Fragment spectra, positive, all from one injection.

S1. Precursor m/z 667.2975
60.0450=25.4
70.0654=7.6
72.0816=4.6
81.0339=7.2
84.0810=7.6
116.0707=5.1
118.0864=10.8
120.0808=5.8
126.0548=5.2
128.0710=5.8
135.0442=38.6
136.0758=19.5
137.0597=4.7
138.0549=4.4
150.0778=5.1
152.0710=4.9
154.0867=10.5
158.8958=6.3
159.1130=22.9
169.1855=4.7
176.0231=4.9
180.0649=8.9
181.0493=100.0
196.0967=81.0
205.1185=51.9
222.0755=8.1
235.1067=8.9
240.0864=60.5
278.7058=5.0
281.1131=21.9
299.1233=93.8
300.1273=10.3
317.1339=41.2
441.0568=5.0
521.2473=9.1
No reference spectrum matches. No formula scored well. Low-mass fragments fit 154.0867 C8H12NO2+, 128.0710 C6H10NO2+, 120.0808 C8H10N+, 118.0864 C5H12NO2+, 116.0707 C5H10NO2+, 84.0810 C5H10N+, 81.0339 C5H5O+, 70.0654 C4H8N+, 60.0450 C2H6NO+. Observed at 35 s.

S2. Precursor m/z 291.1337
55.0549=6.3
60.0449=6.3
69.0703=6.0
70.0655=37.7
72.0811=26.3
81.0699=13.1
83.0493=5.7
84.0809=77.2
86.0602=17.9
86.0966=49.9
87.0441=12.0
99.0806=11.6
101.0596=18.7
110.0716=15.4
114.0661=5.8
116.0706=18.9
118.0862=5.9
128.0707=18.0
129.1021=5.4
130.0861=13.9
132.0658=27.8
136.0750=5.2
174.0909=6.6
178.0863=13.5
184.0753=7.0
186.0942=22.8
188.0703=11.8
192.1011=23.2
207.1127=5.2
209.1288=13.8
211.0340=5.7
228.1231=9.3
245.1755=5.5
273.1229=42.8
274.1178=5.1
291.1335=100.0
C15H19N2O4+; most likely C15H18N2O4 as [M+H]+. No structure assigned. (p = 0.82). Observed at 100 s.
Peak formulas, by exact mass: 291.1335 = C15H19N2O4+ (precursor) | 273.1229 = C15H17N2O3+ (loss of H2O) | 209.1288 = C11H17N2O2+ (loss of C4H2O2) | 207.1127 = C11H15N2O2+ (loss of C4H4O2) | 192.1011 = C11H14NO2+ (loss of C4H5NO2) | 188.0703 = C11H10NO2+ (loss of C4H9NO2) | 184.0753 = C12H10NO+ (loss of C3H9NO3) | 178.0863 = C10H12NO2+ (loss of C5H7NO2) | 174.0909 = C11H12NO+ (loss of C4H7NO3) | 136.0750 = C8H10NO+ (loss of C7H9NO3) | 132.0658 = C5H10NO3+ (loss of C10H9NO) | 130.0861 = C6H12NO2+ (loss of C9H7NO2) | 129.1021 = C6H13N2O+ (loss of C9H6O3) | 128.0707 = C6H10NO2+ (loss of C9H9NO2) | 118.0862 = C5H12NO2+ (loss of C10H7NO2) | 116.0706 = C5H10NO2+ (loss of C10H9NO2) | 101.0596 = C5H9O2+ (loss of C10H10N2O2) | 99.0806 = C6H11O+ (loss of C9H8N2O3) | 87.0441 = C4H7O2+ | 86.0966 = C5H12N+ | 86.0602 = C4H8NO+ | 84.0809 = C5H10N+ | 83.0493 = C5H7O+ | 81.0699 = C6H9+ | 72.0811 = C4H10N+ | 70.0655 = C4H8N+ | 69.0703 = C5H9+ | 60.0449 = C2H6NO+ | 55.0549 = C4H7+

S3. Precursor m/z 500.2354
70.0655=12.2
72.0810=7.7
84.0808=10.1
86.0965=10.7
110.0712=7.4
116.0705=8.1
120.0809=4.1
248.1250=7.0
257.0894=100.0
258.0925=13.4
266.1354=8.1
Best ion formula, uncertain: C24H35N3NaO7+. Another ion of the same compound would help confirm this. (p = 0.56). Observed at 145 s.
Peak formulas, by exact mass: 257.0894 = C12H14N2NaO3+ | 120.0809 = C8H10N+ | 116.0705 = C5H10NO2+ | 110.0712 = C5H8N3+ | 86.0965 = C5H12N+ | 84.0808 = C5H10N+ | 72.0810 = C4H10N+ | 70.0655 = C4H8N+

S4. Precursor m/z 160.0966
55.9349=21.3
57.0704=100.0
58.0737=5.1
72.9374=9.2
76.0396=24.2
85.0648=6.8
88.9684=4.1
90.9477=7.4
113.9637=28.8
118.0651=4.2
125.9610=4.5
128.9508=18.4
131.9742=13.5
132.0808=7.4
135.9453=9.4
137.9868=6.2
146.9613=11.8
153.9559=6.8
C7H14NO3+; most likely C7H13NO3 as [M+H]+. No structure assigned. Class: Carboxylic acids and derivatives. A better scan would help confirm this. (p = 0.92). Observed at 58 s.
Peak formulas, by exact mass: 85.0648 = C5H9O+ (loss of C2H5NO2) | 76.0396 = C2H6NO2+ (loss of C5H8O) | 57.0704 = C4H9+ (loss of C3H5NO3)
Possible structures for C7H13NO3 [M+H]+ (probability): 0.19 Gly-C5:0, CCCCC(=O)NCC(=O)O | 0.07 Isovalerylglycine, CC(C)CC(=O)NCC(=O)O | 0.74 none of these

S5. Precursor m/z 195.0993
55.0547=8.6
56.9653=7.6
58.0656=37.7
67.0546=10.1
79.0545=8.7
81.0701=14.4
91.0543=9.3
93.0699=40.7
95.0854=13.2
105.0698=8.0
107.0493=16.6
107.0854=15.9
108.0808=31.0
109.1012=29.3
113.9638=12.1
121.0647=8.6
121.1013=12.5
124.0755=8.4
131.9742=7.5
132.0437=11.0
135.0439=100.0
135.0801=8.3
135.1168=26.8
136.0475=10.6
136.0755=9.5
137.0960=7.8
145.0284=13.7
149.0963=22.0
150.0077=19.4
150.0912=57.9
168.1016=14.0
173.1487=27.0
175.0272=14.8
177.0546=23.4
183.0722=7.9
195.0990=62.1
Best ion formula, uncertain: C9H16NaO3+. The call may need more than this one scan. Observed at 164 s.

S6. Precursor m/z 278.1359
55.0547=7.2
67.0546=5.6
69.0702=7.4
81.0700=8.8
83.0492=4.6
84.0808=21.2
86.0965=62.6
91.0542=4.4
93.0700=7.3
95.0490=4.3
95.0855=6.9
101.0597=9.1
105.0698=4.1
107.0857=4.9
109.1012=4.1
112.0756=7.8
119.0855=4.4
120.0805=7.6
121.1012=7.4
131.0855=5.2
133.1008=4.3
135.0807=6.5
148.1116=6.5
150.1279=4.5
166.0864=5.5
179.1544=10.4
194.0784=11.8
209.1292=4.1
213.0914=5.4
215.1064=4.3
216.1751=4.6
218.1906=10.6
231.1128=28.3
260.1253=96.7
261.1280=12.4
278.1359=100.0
Composition C13H21NNaO4+; not identified further. A better scan would help confirm this. (p = 0.90). Observed at 161 s.
Peak formulas, by exact mass: 278.1359 = C13H21NNaO4+ (precursor) | 260.1253 = C13H19NNaO3+ (loss of H2O) | 194.0784 = C8H13NNaO3+ (loss of C5H8O) | 166.0864 = C9H12NO2+ (loss of C4H9NaO2) | 150.1279 = C10H16N+ (loss of C3H5NaO4) | 148.1116 = C10H14N+ (loss of C3H7NaO4) | 135.0807 = C9H11O+ (loss of C4H10NNaO3) | 131.0855 = C10H11+ (loss of C3H10NNaO4) | 120.0805 = C8H10N+ (loss of C5H11NaO4) | 119.0855 = C9H11+ (loss of C4H10NNaO4) | 112.0756 = C6H10NO+ (loss of C7H11NaO3) | 109.1012 = C8H13+ (loss of C5H8NNaO4) | 107.0857 = C8H11+ (loss of C5H10NNaO4) | 105.0698 = C8H9+ (loss of C5H12NNaO4) | 101.0597 = C5H9O2+ (loss of C8H12NNaO2) | 95.0855 = C7H11+ (loss of C6H10NNaO4) | 95.0490 = C6H7O+ (loss of C7H14NNaO3) | 93.0700 = C7H9+ (loss of C6H12NNaO4) | 91.0542 = C7H7+ (loss of C6H14NNaO4) | 86.0965 = C5H12N+ (loss of C8H9NaO4) | 84.0808 = C5H10N+ (loss of C8H11NaO4) | 83.0492 = C5H7O+ (loss of C8H14NNaO3) | 81.0700 = C6H9+ (loss of C7H12NNaO4) | 69.0702 = C5H9+ | 67.0546 = C5H7+ | 55.0547 = C4H7+

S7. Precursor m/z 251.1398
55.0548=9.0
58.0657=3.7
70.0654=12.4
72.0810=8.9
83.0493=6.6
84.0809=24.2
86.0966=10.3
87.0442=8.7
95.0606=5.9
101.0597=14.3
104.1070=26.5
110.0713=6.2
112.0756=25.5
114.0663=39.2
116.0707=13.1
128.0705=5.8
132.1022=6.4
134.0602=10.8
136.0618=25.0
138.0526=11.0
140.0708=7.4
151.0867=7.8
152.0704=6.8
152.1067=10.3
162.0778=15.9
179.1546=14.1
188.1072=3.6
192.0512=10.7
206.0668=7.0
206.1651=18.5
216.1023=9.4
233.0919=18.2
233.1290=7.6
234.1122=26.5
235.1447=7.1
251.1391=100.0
Best ion formula, uncertain: C13H19N2O3+. A better scan would help confirm this. (p = 0.63). Observed at 45 s.
Peak formulas, by exact mass: 251.1391 = C13H19N2O3+ (precursor) | 234.1122 = C13H16NO3+ (loss of NH3) | 233.1290 = C13H17N2O2+ (loss of H2O) | 216.1023 = C13H14NO2+ (loss of H2O + NH3) | 188.1072 = C12H14NO+ (loss of CH5NO2) | 179.1546 = C11H19N2+ (loss of C2O3) | 162.0778 = C9H10N2O+• | 152.1067 = C9H14NO+ (loss of C4H5NO2) | 152.0704 = C8H10NO2+ (loss of C5H9NO) | 151.0867 = C8H11N2O+ (loss of C5H8O2) | 140.0708 = C7H10NO2+ (loss of C6H9NO) | 134.0602 = C8H8NO+ (loss of C5H11NO2) | 132.1022 = C6H14NO2+ (loss of C7H5NO) | 128.0705 = C6H10NO2+ (loss of C7H9NO) | 116.0707 = C5H10NO2+ (loss of C8H9NO) | 112.0756 = C6H10NO+ (loss of C7H9NO2) | 104.1070 = C5H14NO+ (loss of C8H5NO2) | 101.0597 = C5H9O2+ (loss of C8H10N2O) | 95.0606 = C5H7N2+ (loss of C8H12O3) | 87.0442 = C4H7O2+ (loss of C9H12N2O) | 86.0966 = C5H12N+ (loss of C8H7NO3) | 84.0809 = C5H10N+ (loss of C8H9NO3) | 83.0493 = C5H7O+ (loss of C8H12N2O2) | 72.0810 = C4H10N+ (loss of C9H9NO3) | 70.0654 = C4H8N+ (loss of C9H11NO3) | 58.0657 = C3H8N+ (loss of C10H11NO3) | 55.0548 = C4H7+ (loss of C9H12N2O3)

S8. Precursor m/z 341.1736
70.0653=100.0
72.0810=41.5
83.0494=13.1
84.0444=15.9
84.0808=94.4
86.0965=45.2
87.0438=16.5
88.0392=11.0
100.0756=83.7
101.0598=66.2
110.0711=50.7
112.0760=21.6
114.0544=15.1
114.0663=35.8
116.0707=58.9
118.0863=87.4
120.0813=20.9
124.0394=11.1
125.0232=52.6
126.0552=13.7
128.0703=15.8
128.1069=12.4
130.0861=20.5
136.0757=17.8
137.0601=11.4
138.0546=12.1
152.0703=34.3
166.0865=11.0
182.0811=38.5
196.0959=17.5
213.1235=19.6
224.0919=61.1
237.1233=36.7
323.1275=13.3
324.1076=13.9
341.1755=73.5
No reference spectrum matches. No formula scored well. Low-mass fragments fit 126.0552 C6H8NO2+, 120.0813 C8H10N+, 118.0863 C5H12NO2+, 116.0707 C5H10NO2+, 114.0544 C5H8NO2+, 112.0760 C6H10NO+, 88.0392 C3H6NO2+, 87.0438 C4H7O2+, 86.0965 C5H12N+, 84.0808 C5H10N+, 84.0444 C4H6NO+, 83.0494 C5H7O+, 72.0810 C4H10N+, 70.0653 C4H8N+. Often a marker: 120.0813 (phenylalanine immonium), 86.0965 (leucine or isoleucine immonium), 84.0808 (lysine or pipecolate immonium); isomers are possible. Observed at 61 s.

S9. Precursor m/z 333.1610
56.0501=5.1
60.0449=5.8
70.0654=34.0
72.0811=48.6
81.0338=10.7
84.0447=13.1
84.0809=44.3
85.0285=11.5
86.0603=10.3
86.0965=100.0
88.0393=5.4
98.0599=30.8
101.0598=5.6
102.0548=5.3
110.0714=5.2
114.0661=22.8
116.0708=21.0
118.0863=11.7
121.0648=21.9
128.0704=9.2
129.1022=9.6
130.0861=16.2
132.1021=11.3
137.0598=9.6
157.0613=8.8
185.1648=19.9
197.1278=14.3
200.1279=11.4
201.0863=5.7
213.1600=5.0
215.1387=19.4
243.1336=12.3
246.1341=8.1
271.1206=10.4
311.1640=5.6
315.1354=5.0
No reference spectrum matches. No formula scored well. Low-mass fragments fit 132.1021 C6H14NO2+, 118.0863 C5H12NO2+, 116.0708 C5H10NO2+, 102.0548 C4H8NO2+, 88.0393 C3H6NO2+, 86.0965 C5H12N+, 86.0603 C4H8NO+, 85.0285 C4H5O2+, 84.0809 C5H10N+, 84.0447 C4H6NO+, 81.0338 C5H5O+, 72.0811 C4H10N+, 70.0654 C4H8N+, 60.0449 C2H6NO+, 56.0501 C3H6N+. Often a marker: 86.0965 (leucine or isoleucine immonium), 84.0809 (lysine or pipecolate immonium), 70.0654 (proline immonium); isomers are possible. Observed at 41 s.

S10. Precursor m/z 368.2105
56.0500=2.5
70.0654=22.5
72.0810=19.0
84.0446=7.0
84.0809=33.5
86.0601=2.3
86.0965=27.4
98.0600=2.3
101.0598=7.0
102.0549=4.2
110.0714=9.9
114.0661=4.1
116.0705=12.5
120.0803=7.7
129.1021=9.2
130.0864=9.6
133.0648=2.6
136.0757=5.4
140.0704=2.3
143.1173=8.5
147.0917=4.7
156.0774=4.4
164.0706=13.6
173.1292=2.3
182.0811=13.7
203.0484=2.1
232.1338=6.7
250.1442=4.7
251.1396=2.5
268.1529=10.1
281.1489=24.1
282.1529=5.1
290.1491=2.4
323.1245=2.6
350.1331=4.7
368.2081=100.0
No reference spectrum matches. No formula scored well. Low-mass fragments fit 147.0917 C9H11N2+, 130.0864 C6H12NO2+, 120.0803 C8H10N+, 116.0705 C5H10NO2+, 102.0549 C4H8NO2+, 86.0965 C5H12N+, 86.0601 C4H8NO+, 84.0809 C5H10N+, 84.0446 C4H6NO+, 72.0810 C4H10N+, 70.0654 C4H8N+, 56.0500 C3H6N+. Often a marker: 120.0803 (phenylalanine immonium), 86.0965 (leucine or isoleucine immonium), 84.0809 (lysine or pipecolate immonium); isomers are possible. Observed at 105 s.

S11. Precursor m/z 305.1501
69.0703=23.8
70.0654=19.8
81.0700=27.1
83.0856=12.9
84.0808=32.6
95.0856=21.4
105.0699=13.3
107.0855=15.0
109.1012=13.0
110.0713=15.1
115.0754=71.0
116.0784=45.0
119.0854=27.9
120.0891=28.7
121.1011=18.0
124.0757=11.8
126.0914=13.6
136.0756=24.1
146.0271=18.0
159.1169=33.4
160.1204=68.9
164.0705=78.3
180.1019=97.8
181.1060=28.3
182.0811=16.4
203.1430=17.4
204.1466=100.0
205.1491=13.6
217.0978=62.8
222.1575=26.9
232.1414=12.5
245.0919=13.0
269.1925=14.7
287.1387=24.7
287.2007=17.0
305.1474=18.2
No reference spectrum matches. No formula scored well. Mass differences fit H2O to 287.1387. Low-mass fragments fit 159.1169 C12H15+, 119.0854 C9H11+, 109.1012 C8H13+, 107.0855 C8H11+, 105.0699 C8H9+, 95.0856 C7H11+, 84.0808 C5H10N+, 83.0856 C6H11+, 81.0700 C6H9+, 70.0654 C4H8N+, 69.0703 C5H9+. Often a marker: 84.0808 (lysine or pipecolate immonium), 70.0654 (proline immonium); isomers are possible. Observed at 147 s.

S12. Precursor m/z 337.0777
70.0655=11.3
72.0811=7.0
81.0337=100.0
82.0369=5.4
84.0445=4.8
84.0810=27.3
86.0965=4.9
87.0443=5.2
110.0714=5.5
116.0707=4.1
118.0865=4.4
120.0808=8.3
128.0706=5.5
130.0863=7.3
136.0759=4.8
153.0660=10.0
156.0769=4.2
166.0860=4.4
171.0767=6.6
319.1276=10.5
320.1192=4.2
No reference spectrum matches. Formula candidates: C13H13N4O7+, score 0.21. Low-mass fragments fit 120.0808 C8H10N+, 87.0443 C4H7O2+, 84.0810 C5H10N+, 81.0337 C5H5O+, 72.0811 C4H10N+, 70.0655 C4H8N+. Often a marker: 84.0810 (lysine or pipecolate immonium); isomers are possible. Observed at 31 s.

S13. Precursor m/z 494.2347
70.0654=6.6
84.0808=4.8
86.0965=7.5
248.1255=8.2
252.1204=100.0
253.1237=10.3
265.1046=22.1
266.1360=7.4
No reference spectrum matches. No formula scored well. Low-mass fragments fit 86.0965 C5H12N+, 70.0654 C4H8N+. Observed at 138 s.

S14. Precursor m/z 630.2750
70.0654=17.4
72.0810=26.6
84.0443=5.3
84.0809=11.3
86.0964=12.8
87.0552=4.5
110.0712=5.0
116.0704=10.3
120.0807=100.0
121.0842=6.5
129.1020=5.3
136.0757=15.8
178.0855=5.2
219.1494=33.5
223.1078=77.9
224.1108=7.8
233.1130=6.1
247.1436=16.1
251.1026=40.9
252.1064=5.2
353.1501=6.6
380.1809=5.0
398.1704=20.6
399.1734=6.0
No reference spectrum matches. No formula scored well. Low-mass fragments fit 120.0807 C8H10N+, 116.0704 C5H10NO2+, 86.0964 C5H12N+, 84.0809 C5H10N+, 84.0443 C4H6NO+, 72.0810 C4H10N+, 70.0654 C4H8N+. Often a marker: 120.0807 (phenylalanine immonium), 70.0654 (proline immonium); isomers are possible. Observed at 139 s.

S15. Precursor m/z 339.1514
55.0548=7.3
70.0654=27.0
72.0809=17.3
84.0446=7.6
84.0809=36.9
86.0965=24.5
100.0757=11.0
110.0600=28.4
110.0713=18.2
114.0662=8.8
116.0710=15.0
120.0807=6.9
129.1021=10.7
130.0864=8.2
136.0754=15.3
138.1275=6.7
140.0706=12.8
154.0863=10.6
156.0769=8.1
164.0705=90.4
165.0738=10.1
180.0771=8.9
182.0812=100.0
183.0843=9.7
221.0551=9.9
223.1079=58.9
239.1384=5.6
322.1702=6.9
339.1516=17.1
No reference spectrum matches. No formula scored well. Low-mass fragments fit 138.1275 C9H16N+, 120.0807 C8H10N+, 116.0710 C5H10NO2+, 86.0965 C5H12N+, 84.0809 C5H10N+, 84.0446 C4H6NO+, 72.0809 C4H10N+, 70.0654 C4H8N+, 55.0548 C4H7+. Often a marker: 86.0965 (leucine or isoleucine immonium), 84.0809 (lysine or pipecolate immonium), 70.0654 (proline immonium); isomers are possible. Observed at 98 s.

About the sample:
Species: Mus musculus
MS platform: Q Exactive
Preparation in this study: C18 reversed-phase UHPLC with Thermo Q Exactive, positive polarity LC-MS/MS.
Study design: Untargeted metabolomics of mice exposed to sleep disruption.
Sample metadata: strain: C57BL/6N; method: C18 reversed-phase UHPLC, positive mode, Q Exactive; treatment: sleep disruption (group not specified)
Title: ONR MouseStudy
Keywords: Sleep disruption
Repository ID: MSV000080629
